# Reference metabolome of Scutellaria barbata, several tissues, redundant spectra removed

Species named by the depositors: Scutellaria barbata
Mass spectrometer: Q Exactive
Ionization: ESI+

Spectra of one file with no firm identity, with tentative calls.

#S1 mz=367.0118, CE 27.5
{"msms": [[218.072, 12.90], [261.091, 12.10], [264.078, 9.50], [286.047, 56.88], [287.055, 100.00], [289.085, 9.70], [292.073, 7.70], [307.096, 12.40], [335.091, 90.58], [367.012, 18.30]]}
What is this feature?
C15H11O9S+; most likely C15H10O9S as [M+H]+. No structure assigned. Estimated probability 0.76.
Peak assignments: 286.047 C15H10O6+•; 287.055 C15H11O6+ loss of SO3; 367.012 C15H11O9S+ (precursor)

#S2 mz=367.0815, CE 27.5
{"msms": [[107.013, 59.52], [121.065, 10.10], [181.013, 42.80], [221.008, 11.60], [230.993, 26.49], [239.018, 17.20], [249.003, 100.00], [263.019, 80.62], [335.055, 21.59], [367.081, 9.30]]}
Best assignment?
C20H15O7+; most likely C20H14O7 as [M+H]+. No structure assigned. Estimated probability 0.72.
Peak assignments: 121.065 C8H9O+; 181.013 C8H5O5+ loss of C12H10O2; 239.018 C10H7O7+ loss of C10H8; 263.019 C12H7O7+ loss of C8H8; 335.055 C19H11O6+ loss of CH4O; 367.081 C20H15O7+ (precursor)

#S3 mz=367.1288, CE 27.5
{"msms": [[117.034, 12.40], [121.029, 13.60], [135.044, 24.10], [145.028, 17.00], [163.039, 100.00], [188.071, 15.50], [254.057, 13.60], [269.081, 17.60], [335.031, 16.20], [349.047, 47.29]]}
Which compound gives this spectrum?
Likely N-Caffeoyltryptophan, O=C(C=Cc1ccc(O)c(O)c1)NC(Cc1c[nH]c2ccccc12)C(=O)O (C20H18N2O5, [M+H]+). Estimated probability 0.75.
Structure candidates for C20H18N2O5 [M+H]+, most likely first: N-Caffeoyltryptophan, O=C(C=Cc1ccc(O)c(O)c1)NC(Cc1c[nH]c2ccccc12)C(=O)O 75%; NC(Cc1c[nH]c2ccccc12)C(=O)OC(=O)C=Cc1ccc(O)c(O)c1 9%; something else 16%
Peak assignments: 117.034 C8H5O+; 121.029 C7H5O2+; 135.044 C8H7O2+ from *C=Cc1ccc(O)c(O)c1; 145.028 C9H5O2+; 163.039 C9H7O3+ caffeoyl acylium; 188.071 C11H10NO2+ from *C(Cc1c[nH]c2ccccc12)C(=O)O; 254.057 C15H10O4+•; 269.081 C16H13O4+ loss of C4H6N2O

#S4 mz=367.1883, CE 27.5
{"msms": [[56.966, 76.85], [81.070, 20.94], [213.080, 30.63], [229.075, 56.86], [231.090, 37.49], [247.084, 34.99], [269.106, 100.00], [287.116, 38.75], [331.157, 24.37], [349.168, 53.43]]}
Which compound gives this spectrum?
Reads as metal adduct ion. Estimated probability 0.54.

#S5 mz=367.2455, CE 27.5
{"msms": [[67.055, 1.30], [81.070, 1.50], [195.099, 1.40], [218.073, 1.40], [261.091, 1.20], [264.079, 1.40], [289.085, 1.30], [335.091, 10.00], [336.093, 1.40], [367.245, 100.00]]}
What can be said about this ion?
Small ions: 81.070 C6H9+. Formula: undetermined. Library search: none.

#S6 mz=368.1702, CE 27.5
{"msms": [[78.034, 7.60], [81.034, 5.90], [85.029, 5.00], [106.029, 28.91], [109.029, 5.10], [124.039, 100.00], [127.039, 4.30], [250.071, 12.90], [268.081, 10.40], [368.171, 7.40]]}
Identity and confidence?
Tentative composition C18H26NO7+. Estimated probability 0.78.
Peak assignments: 78.034 C5H4N+; 81.034 C5H5O+; 85.029 C4H5O2+; 106.029 C6H4NO+; 109.029 C6H5O2+; 124.039 C6H6NO2+; 127.039 C6H7O3+; 250.071 C12H12NO5+ loss of C6H14O2; 268.081 C12H14NO6+ loss of C6H12O; 368.171 C18H26NO7+ (precursor)

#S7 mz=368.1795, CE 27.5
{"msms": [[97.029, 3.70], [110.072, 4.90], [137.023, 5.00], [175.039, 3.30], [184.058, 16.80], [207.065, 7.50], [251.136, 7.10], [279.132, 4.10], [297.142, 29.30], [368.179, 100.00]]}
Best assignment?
Small ions: 110.072 C5H8N3+, 97.029 C5H5O2+. Ranked ion formulas (unconfirmed): C15H27N3NaO6+ (score 0.17, explains 89%). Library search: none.

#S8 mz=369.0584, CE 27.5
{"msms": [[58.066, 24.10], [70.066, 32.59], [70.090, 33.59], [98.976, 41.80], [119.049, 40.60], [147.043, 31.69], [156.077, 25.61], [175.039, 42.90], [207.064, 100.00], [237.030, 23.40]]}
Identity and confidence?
Small ions: 156.077 C6H10N3O2+. Formula: undetermined. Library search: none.

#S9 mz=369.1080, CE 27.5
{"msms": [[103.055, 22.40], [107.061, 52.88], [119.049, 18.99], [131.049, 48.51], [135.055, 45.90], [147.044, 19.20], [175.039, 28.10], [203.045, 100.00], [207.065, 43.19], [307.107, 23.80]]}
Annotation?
Tentative composition C19H17N2O6+. Estimated probability 0.60.
Peak assignments: 103.055 C8H7+; 107.061 C6H7N2+; 119.049 C8H7O+; 131.049 C9H7O+; 135.055 C7H7N2O+; 147.044 C9H7O2+; 175.039 C10H7O3+ loss of C9H10N2O3; 203.045 C10H7N2O3+ loss of C9H10O3; 207.065 C11H11O4+ loss of C8H6N2O2; 307.107 C18H15N2O3+ loss of CH2O3

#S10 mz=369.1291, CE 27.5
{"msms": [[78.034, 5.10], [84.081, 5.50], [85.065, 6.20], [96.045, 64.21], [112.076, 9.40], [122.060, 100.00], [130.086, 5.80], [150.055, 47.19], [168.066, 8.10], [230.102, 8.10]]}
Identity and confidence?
Ranked ion formulas (unconfirmed): C16H21N2O8+ (score 0.75, explains 92%). Top candidate: [M+H]+ of C16H20N2O8. If C16H21N2O8+: peaks explained: 230.102 C10H16NO5+, 168.066 C8H10NO3+, 150.055 C8H8NO2+, 130.086 C6H12NO2+, 122.060 C7H8NO+, 112.076 C6H10NO+, 96.045 C5H6NO+, 85.065 C5H9O+, 84.081 C5H10N+, 78.034 C5H4N+. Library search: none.

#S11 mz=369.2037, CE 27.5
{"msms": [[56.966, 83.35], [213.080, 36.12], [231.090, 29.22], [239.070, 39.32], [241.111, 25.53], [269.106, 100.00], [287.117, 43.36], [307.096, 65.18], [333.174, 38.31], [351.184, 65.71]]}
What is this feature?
Reads as metal adduct ion. Estimated probability 0.53.

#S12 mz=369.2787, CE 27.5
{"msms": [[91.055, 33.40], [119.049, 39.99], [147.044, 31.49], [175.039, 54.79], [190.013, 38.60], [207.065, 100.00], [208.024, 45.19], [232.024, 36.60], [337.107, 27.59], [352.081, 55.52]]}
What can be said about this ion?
Tentative composition C25H37O2+. Some main peaks are unassigned, so the spectrum may be mixed.

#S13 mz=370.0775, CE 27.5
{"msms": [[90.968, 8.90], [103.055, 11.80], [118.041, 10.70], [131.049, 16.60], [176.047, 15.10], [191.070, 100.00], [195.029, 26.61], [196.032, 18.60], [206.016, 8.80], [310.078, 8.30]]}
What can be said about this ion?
Small ions: 103.055 C8H7+. Formula: undetermined. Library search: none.

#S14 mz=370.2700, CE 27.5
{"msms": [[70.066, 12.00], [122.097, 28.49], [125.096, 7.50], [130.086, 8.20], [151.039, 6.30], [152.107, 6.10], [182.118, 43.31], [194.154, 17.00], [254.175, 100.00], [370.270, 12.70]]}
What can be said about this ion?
Tentative composition C19H36N3O4+. Estimated probability 0.77.
Peak assignments: 70.066 C4H8N+; 122.097 C8H12N+; 125.096 C8H13O+; 130.086 C6H12NO2+; 151.039 C8H7O3+; 152.107 C9H14NO+; 182.118 C10H16NO2+ loss of C9H20N2O2; 194.154 C12H20NO+ loss of C7H16N2O3; 254.175 C14H24NO3+ loss of C5H12N2O; 370.270 C19H36N3O4+ (precursor)

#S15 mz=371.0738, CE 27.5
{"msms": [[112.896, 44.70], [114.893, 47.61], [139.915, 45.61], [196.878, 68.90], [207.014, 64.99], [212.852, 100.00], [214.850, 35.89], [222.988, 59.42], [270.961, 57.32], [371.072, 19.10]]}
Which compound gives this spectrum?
Reads as inorganic or metal-containing ion. Estimated probability 0.65.

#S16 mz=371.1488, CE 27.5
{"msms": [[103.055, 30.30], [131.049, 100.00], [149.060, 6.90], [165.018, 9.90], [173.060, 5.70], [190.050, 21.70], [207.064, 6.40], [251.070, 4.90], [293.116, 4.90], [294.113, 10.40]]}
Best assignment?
Tentative composition C21H23O6+. Estimated probability 0.84.
Peak assignments: 103.055 C8H7+; 131.049 C9H7O+; 149.060 C9H9O2+; 165.018 C8H5O4+; 173.060 C11H9O2+ loss of C10H14O4; 251.070 C16H11O3+ loss of C5H12O3

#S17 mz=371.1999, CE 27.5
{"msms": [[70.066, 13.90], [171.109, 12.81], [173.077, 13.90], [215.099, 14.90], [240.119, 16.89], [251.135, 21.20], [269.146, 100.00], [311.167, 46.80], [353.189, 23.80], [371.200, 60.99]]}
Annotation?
Mass differences fit H2O to 353.189. Ranked ion formulas (unconfirmed): C18H31N2O4S+ (score 0.37, explains 42%). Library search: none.

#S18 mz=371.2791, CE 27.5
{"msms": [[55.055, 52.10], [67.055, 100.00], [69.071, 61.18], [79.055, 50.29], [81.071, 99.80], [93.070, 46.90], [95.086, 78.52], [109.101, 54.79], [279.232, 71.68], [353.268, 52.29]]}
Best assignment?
C21H39O5+; most likely C21H38O5 as [M+H]+. No structure assigned. Estimated probability 0.71.
Peak assignments: 55.055 C4H7+; 67.055 C5H7+; 69.071 C5H9+; 79.055 C6H7+; 81.071 C6H9+; 93.070 C7H9+; 95.086 C7H11+; 109.101 C8H13+; 279.232 C18H31O2+ loss of C3H8O3; 353.268 C21H37O4+ loss of H2O

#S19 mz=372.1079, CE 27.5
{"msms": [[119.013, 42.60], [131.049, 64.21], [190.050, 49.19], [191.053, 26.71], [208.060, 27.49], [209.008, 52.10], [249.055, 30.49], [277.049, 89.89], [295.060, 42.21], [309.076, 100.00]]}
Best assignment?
Tentative composition C19H18NO7+. Estimated probability 0.84.
Peak assignments: 131.049 C9H7O+; 190.050 C10H8NO3+ loss of C9H10O4; 208.060 C10H10NO4+ loss of C9H8O3; 209.008 C9H5O6+ loss of C10H13NO; 249.055 C16H9O3+ loss of C3H9NO4; 277.049 C17H9O4+ loss of C2H9NO3; 295.060 C17H11O5+ loss of C2H7NO2; 309.076 C18H13O5+ loss of CH5NO2

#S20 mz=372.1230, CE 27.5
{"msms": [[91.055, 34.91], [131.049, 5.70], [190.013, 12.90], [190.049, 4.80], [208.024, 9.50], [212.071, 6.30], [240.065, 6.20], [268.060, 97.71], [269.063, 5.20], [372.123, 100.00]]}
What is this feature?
Small ions: 91.055 C7H7+. Ranked ion formulas (unconfirmed): C15H22N3O6S+ (score 0.10, explains 90%). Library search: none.

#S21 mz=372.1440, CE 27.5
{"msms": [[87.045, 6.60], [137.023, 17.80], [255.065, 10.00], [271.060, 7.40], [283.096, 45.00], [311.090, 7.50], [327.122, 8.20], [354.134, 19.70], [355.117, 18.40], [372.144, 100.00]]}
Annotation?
C20H22NO6+; most likely C20H21NO6 as [M+H]+. No structure assigned. Estimated probability 0.84.
Peak assignments: 87.045 C4H7O2+; 137.023 C7H5O3+; 255.065 C15H11O4+ loss of C5H11NO2; 271.060 C15H11O5+ loss of C5H11NO; 283.096 C17H15O4+ loss of C3H7NO2; 327.122 C19H19O5+ loss of CH3NO; 354.134 C20H20NO5+ loss of H2O; 372.144 C20H22NO6+ (precursor)

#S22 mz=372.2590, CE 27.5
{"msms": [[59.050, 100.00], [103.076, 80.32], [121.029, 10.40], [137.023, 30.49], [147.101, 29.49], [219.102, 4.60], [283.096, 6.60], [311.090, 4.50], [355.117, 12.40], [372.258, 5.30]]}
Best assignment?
Tentatively COCCOCCOCCOCCOCCOCCOCCOC (C16H34O8, [M+NH4]+). Estimated probability 0.68.
Structure candidates for C16H34O8 [M+NH4]+, most likely first: COCCOCCOCCOCCOCCOCCOCCOC 68%; something else 32%
Peak assignments: 59.050 C3H7O+; 103.076 C5H11O2+; 121.029 C7H5O2+; 137.023 C7H5O3+; 147.101 C7H15O3+; 372.258 C16H38NO8+ (precursor)

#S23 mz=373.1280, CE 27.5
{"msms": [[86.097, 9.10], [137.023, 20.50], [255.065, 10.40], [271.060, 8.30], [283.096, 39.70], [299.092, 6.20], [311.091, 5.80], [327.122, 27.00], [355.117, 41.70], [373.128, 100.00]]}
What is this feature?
Mass differences fit H2O to 355.117, CH2O2 to 327.122. Small ions: 86.097 C5H12N+. Ranked ion formulas (unconfirmed): C12H25N2O9S+ (score 0.18, explains 91%). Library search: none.

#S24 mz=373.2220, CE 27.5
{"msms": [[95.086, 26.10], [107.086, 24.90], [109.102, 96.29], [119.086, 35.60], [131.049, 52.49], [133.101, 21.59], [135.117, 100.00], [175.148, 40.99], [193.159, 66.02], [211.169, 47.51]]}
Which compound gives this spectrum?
C19H33O7+; most likely C19H32O7 as [M+H]+. No structure assigned. Estimated probability 0.93.
Structure candidates for C19H32O7 [M+H]+, most likely first: CC1=CC(=O)CC(C)(C)C1CCC(C)OC1OC(CO)C(O)C(O)C1O 12%; something else 88%
Peak assignments: 95.086 C7H11+; 107.086 C8H11+; 109.102 C8H13+; 119.086 C9H11+; 131.049 C9H7O+; 133.101 C10H13+; 135.117 C10H15+; 175.148 C13H19+ loss of C6H14O7; 193.159 C13H21O+ loss of C6H12O6; 211.169 C13H23O2+ loss of C6H10O5

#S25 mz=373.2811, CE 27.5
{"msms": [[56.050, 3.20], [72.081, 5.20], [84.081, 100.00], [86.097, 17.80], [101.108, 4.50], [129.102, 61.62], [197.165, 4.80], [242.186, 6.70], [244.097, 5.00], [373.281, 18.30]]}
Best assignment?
[M+H]+ of C18H36N4O4; a weak lead is Leu-Lys-Leu, CC(C)CC(N)C(=O)NC(CCCCN)C(=O)NC(CC(C)C)C(=O)O or something close to it. Estimated probability 0.52.
Peak assignments: 72.081 C4H10N+; 84.081 C5H10N+; 86.097 C5H12N+; 101.108 C5H13N2+; 129.102 C6H13N2O+; 197.165 C11H21N2O+ loss of C7H16N2O3; 242.186 C12H24N3O2+ loss of C6H13NO2; 373.281 C18H37N4O4+ (precursor)

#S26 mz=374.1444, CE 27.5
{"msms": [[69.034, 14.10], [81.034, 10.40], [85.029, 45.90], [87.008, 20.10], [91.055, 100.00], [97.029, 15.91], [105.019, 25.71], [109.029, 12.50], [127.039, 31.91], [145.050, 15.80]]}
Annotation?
[M+NH4]+ of C16H20O9; a weak lead is O=C(O)CC(=O)OCC1OC(OCc2ccccc2)C(O)C(O)C1O or something close to it. Estimated probability 0.56.
Structure candidates for C16H20O9 [M+NH4]+, most likely first: O=C(O)CC(=O)OCC1OC(OCc2ccccc2)C(O)C(O)C1O 56%; something else 44%
Peak assignments: 69.034 C4H5O+; 81.034 C5H5O+; 85.029 C4H5O2+; 87.008 C3H3O3+; 91.055 C7H7+; 97.029 C5H5O2+; 105.019 C3H5O4+; 109.029 C6H5O2+; 127.039 C6H7O3+; 145.050 C6H9O4+

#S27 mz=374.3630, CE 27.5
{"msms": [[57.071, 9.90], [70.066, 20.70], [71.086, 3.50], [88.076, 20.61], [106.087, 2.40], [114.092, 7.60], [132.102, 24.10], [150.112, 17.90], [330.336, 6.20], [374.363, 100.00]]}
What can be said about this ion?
[M]+ of C22H48NO3; a weak lead is hexadecyl-tris(2-hydroxyethyl)azanium, CCCCCCCCCCCCCCCC[N+](CCO)(CCO)CCO or something close to it. Estimated probability 0.59.
Structure candidates for C22H48NO3 [M]+, most likely first: hexadecyl-tris(2-hydroxyethyl)azanium, CCCCCCCCCCCCCCCC[N+](CCO)(CCO)CCO 59%; something else 41%
Peak assignments: 57.071 C4H9+; 70.066 C4H8N+; 71.086 C5H11+; 88.076 C4H10NO+; 106.087 C4H12NO2+; 114.092 C6H12NO+; 132.102 C6H14NO2+; 150.112 C6H16NO3+; 330.336 C20H44NO2+ loss of C2H4O; 374.363 C22H48NO3+ (precursor)

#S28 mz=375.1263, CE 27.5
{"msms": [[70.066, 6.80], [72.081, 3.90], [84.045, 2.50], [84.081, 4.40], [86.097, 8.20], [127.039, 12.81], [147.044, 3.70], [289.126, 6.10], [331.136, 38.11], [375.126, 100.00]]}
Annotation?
Mass differences fit CO2 to 331.136, C3H2O3 to 289.126. Small ions: 127.039 C6H7O3+, 86.097 C5H12N+, 84.081 C5H10N+, 84.045 C4H6NO+, 72.081 C4H10N+. Formula: undetermined. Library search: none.

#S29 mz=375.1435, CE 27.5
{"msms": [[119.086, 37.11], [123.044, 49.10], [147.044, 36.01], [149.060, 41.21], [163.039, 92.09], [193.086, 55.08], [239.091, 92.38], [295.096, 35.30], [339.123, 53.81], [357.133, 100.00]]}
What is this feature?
C20H23O7+; most likely C20H22O7 as [M+H]+. No structure assigned. Estimated probability 0.81.
Peak assignments: 119.086 C9H11+; 123.044 C7H7O2+; 147.044 C9H7O2+; 149.060 C9H9O2+; 163.039 C9H7O3+; 193.086 C11H13O3+ loss of C9H10O4; 295.096 C18H15O4+ loss of C2H8O3; 339.123 C20H19O5+ loss of 2 H2O; 357.133 C20H21O6+ loss of H2O

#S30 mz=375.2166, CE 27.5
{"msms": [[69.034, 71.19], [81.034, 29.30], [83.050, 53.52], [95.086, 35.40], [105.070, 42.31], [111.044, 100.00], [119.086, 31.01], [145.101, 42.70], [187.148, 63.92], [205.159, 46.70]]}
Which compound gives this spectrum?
C22H31O5+; most likely C22H30O5 as [M+H]+. No structure assigned. Estimated probability 0.84.
Peak assignments: 69.034 C4H5O+; 81.034 C5H5O+; 83.050 C5H7O+; 95.086 C7H11+; 105.070 C8H9+; 111.044 C6H7O2+; 119.086 C9H11+; 145.101 C11H13+; 187.148 C14H19+ loss of C8H12O5; 205.159 C14H21O+ loss of C8H10O4

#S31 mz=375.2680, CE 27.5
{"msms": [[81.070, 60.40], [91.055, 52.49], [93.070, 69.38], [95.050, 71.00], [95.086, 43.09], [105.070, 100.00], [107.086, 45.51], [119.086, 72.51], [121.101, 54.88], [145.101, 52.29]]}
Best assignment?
Tentative composition C27H35O+. Estimated probability 0.74.
Structure candidates, most likely first: 3-hydroxy-10'-apo-alpha-carotenal, CC(C=CC=O)=CC=CC=C(C)C=CC=C(C)C=CC1C(C)=CC(O)CC1(C)C as [M+H-H2O]+ 13%; CC(C=CC=O)=CC=CC=C(C)C=CC=C(C)C=CC1C(C)=CC=CC1(C)C as [M+H]+ (in silico) 9%; something else 78%
Peak assignments: 81.070 C6H9+; 91.055 C7H7+; 93.070 C7H9+; 95.050 C6H7O+; 95.086 C7H11+; 105.070 C8H9+; 107.086 C8H11+; 119.086 C9H11+; 121.101 C9H13+; 145.101 C11H13+

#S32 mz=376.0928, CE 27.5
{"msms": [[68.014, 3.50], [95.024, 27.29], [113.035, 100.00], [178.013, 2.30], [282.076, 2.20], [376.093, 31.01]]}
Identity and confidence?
Small ions: 113.035 C4H5N2O2+, 95.024 C4H3N2O+. Ranked ion formulas (unconfirmed): C15H17F3N3O3S+ (score 0.66, explains 96%). Top candidate: [M+H]+ of C15H16F3N3O3S. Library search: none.

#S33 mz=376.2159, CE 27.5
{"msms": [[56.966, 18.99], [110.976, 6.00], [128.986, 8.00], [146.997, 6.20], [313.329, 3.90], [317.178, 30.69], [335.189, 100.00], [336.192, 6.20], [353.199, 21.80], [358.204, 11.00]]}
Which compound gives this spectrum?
Ranked ion formulas (unconfirmed): C18H34NO5S+ (score 0.32, explains 39%). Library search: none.

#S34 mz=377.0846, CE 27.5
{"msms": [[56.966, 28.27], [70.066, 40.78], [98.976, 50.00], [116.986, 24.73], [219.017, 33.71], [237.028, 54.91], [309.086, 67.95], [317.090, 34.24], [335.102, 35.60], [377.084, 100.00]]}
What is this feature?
Small ions: 70.066 C4H8N+. Formula: undetermined. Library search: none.
